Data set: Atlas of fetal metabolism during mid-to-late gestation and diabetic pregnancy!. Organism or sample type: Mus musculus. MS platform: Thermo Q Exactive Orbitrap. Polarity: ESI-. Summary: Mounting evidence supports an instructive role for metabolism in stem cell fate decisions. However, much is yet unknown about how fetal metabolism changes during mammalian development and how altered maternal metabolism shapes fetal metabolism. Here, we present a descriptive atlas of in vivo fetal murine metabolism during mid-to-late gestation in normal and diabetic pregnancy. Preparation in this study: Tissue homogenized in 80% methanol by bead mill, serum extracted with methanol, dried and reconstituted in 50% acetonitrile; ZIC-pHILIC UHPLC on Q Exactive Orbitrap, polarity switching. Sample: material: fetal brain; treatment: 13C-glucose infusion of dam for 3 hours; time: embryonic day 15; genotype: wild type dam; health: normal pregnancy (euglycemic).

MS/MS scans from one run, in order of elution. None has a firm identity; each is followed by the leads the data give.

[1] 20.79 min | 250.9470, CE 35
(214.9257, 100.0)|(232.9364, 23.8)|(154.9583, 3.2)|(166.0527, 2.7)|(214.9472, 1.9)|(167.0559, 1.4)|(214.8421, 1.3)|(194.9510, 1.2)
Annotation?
Likely inorganic or metal-containing ion. Confidence 0.80.

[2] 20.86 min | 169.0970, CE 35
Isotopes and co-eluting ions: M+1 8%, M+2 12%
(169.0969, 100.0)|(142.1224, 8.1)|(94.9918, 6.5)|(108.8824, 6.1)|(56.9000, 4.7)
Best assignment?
Best ion formula, uncertain: C8H13N2O2-. This scan alone may not settle the call.

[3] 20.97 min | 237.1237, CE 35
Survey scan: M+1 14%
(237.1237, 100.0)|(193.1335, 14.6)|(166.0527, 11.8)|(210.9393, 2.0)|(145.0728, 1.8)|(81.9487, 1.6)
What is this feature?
Best ion formula, uncertain: C12H17N2O3-. This scan alone may not settle the call.

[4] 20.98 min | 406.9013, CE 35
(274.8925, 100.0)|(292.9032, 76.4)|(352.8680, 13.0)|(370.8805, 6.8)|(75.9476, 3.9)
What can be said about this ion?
Likely inorganic or metal-containing ion. Confidence 0.80.

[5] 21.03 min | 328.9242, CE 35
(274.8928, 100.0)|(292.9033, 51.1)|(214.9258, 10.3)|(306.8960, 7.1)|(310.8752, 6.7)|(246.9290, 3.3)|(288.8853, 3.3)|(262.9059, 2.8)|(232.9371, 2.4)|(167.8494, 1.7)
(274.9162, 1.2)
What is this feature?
Likely inorganic or metal-containing ion. Confidence 0.80.

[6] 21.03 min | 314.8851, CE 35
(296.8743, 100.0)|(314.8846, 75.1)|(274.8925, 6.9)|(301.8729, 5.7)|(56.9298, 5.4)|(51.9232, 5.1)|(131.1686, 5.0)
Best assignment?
Likely inorganic or metal-containing ion. Confidence 0.65.

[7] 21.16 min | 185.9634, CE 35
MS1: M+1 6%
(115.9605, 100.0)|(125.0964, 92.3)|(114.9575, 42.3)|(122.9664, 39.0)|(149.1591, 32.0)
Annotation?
Likely inorganic or metal-containing ion. Confidence 0.80.

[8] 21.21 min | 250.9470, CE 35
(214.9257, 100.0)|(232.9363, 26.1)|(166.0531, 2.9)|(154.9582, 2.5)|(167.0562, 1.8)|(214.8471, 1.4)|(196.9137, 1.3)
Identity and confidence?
Likely inorganic or metal-containing ion. Confidence 0.80.
